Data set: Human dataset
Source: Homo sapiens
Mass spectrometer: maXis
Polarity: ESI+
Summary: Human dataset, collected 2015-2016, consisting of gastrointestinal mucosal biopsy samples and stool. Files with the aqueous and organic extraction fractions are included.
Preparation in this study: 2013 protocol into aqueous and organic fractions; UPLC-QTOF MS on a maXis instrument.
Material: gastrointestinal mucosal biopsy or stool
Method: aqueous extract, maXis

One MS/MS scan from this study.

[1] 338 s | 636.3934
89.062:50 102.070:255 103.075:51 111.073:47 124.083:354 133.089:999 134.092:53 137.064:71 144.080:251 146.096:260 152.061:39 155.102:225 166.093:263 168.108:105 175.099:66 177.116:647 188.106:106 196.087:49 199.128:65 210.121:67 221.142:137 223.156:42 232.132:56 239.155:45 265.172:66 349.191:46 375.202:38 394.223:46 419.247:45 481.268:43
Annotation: Fragments with one fitting formula: 146.096 C10H12N+, 144.080 C10H10N+. Formula: undetermined. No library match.
